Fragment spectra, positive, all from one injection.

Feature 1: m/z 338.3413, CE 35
55.0549[108] <C4H7+>
57.0707[183] <C4H9+>
67.0549[91] <C5H7+>
69.0706[297] <C5H9+>
71.0862[214] <C5H11+>
81.0704[170] <C6H9+>
83.0860[397] <C6H11+>
85.1016[76] <C6H13+>
86.0605[65] <C4H8NO+>
93.0702[71] <C7H9+>
95.0859[179] <C7H11+>
97.0652[89] <C6H9O+>
97.1016[268] <C7H13+>
100.0762[110] <C5H10NO+>
107.0858[75] <C8H11+>
109.1014[129] <C8H13+>
111.0805[62] <C7H11O+>
111.1171[170] <C8H15+>
114.0916[74] <C6H12NO+>
121.1012[116] <C9H13+>
135.1169[149] <C10H15+>
149.1326[94] <C11H17+>
215.8149[62]
215.8278[117]
288.9399[119]
303.3041[158]
321.3147[271]
338.3414[1000] <precursor>
Result: Likely the lipid FA 22:1 amide (C22H43NO, [M+H]+). It comes off at 19.7 min.

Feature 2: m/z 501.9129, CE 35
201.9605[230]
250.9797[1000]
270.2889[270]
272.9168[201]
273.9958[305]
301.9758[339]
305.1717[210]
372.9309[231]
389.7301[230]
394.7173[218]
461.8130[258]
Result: Likely inorganic or metal-containing ion. It comes off at 19.5 min.

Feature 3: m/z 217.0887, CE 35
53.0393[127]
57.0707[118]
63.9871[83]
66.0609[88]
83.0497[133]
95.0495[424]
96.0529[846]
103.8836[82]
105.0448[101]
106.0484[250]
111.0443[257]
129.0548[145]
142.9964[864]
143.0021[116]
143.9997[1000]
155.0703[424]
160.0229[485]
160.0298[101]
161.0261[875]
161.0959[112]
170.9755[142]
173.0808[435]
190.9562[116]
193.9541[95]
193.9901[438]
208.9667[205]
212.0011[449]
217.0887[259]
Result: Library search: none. No confident formula. Precursor loses C4H8 to 161.0261. Low-mass fragments fit 155.0703 C8H11O3+, 129.0548 C6H9O3+, 111.0443 C6H7O2+, 95.0495 C6H7O+, 83.0497 C5H7O+. It comes off at 19.4 min.

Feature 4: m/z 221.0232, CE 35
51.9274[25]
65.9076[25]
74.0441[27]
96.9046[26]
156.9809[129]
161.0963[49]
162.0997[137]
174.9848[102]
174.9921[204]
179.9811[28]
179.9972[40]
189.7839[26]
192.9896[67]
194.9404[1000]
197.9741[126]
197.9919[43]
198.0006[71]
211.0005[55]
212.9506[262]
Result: Likely inorganic or metal-containing ion. It comes off at 19.6 min.

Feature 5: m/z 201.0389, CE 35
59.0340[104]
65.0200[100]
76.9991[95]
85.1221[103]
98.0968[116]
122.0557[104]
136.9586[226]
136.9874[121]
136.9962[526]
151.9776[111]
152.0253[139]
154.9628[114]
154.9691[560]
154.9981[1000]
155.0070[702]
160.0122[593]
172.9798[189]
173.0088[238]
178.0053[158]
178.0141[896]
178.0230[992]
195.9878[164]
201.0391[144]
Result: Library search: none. No confident formula. Precursor loses C2H4 to 173.0088, C2H6O to 154.9981. Low-mass fragments fit 173.0088 C6H5O6+. It comes off at 19.6 min.

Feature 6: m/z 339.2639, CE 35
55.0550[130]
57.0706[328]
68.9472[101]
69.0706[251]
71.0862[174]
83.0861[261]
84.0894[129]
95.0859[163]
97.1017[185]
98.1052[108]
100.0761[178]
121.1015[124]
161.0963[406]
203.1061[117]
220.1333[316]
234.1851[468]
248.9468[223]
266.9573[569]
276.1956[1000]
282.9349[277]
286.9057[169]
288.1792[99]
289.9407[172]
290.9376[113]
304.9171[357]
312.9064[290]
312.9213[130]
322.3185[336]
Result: Best ion formula, uncertain: C19H35N2O3+. It comes off at 19.2 min.

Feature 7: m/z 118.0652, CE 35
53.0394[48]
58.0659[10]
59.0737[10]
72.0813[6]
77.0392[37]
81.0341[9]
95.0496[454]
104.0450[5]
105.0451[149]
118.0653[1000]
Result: Best ion formula, uncertain: C8H8N+. It comes off at 19.3 min.

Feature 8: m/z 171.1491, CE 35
55.0550[46] <C4H7+>
71.0498[17]
72.0451[371] <C3H6NO+>
74.9011[14]
83.0861[120] <C6H11+>
89.0715[511] <C3H9N2O+>
89.9602[14]
96.0531[18]
100.1124[41] <C6H14N+>
108.0810[22]
125.1075[1000] <C7H13N2+>
130.9328[52]
142.1465[25]
148.9434[102]
153.0910[18]
154.0864[42]
166.9545[35]
171.1492[845] <precursor>
Result: Ion C9H19N2O+, likely [M+H]+ of C9H18N2O; structure open. The spectrum may be mixed. It comes off at 19.6 min.

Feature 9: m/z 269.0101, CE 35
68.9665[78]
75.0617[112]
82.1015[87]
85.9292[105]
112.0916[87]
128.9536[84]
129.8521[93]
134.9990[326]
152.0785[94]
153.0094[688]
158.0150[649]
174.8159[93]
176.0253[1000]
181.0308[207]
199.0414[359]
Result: Likely metal adduct ion. It comes off at 19.5 min.

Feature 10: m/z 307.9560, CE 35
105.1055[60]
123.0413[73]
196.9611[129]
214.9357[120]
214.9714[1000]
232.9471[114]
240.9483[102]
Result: Likely inorganic or metal-containing ion. It comes off at 19.4 min.

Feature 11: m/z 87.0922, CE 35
53.0394[37]
58.0659[23]
70.0658[1000] <C4H8N+>
87.0922[198] <precursor>
Result: Ion C4H11N2+, likely [M+H]+ of C4H10N2; structure open. It comes off at 19.5 min.
Ranked candidates for C4H10N2 [M+H]+: 2-methylprop-1-ene-1,1-diamine, CC(C)=C(N)N 0.11 | 1-imino-2-methylpropan-2-amine, CC(C)(N)C=N 0.04 | but-3-ene-1,1-diamine, C=CCC(N)N 0.04 | 2-(methylideneamino)propan-2-amine, C=NC(C)(C)N 0.04 | pyrrolidin-3-amine, NC1CCNC1 0.03 | something else 0.74

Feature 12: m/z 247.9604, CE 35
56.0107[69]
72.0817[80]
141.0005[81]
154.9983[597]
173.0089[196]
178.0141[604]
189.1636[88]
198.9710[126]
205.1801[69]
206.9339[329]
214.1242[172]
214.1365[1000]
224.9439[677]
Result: Likely inorganic or metal-containing ion. A better scan would help confirm this. It comes off at 19.6 min.

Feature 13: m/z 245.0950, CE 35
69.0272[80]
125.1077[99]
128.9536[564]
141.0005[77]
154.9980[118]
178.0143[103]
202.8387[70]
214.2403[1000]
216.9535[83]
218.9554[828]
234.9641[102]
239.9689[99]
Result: The ion is C10H17N2O3S+. This ion alone may not settle the call. Some main peaks are unassigned, so the spectrum may be mixed. It comes off at 19.2 min.

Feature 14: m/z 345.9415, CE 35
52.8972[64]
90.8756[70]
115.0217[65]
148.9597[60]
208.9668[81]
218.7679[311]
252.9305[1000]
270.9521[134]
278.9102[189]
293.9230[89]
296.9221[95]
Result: Likely inorganic or metal-containing ion. It comes off at 19.3 min.

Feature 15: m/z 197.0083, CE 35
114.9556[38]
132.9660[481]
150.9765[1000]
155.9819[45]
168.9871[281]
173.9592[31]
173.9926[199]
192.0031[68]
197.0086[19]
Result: Likely inorganic or metal-containing ion. It comes off at 19.4 min.

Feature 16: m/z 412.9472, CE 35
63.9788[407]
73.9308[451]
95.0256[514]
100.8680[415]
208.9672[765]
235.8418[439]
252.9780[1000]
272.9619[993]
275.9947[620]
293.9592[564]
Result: Likely inorganic or metal-containing ion. It comes off at 19.3 min.

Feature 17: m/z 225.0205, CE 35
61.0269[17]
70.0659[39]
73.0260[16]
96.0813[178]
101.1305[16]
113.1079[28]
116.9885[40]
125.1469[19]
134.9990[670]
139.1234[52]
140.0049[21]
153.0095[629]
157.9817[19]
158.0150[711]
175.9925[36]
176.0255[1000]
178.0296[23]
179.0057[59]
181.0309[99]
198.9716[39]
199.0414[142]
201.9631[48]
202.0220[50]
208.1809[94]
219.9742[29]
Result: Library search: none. No confident formula. It comes off at 19.6 min.

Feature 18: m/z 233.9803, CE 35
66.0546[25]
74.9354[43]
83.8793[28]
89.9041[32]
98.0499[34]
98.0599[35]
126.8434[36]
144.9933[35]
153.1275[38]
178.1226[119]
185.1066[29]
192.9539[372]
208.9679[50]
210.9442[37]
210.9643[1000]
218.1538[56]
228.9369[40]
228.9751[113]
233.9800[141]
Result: Likely inorganic or metal-containing ion. It comes off at 19.6 min.

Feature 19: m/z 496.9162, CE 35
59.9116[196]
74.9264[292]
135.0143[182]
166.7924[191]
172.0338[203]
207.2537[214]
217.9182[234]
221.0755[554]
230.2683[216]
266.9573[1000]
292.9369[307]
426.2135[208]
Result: Likely inorganic or metal-containing ion. A better scan would help confirm this. It comes off at 19.4 min.

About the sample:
Acquired on: Q Exactive
Sample: material: marine particulate matter on filter; time: 0 hours; method: HILIC positive mode DDA; treatment: 13C7,15N-labelled homarine; dose: 90 nM; setting: Puget Sound seawater, 8 m depth, summer; latitude and longitude as deposited: 48.15 N, 123.01 W
Data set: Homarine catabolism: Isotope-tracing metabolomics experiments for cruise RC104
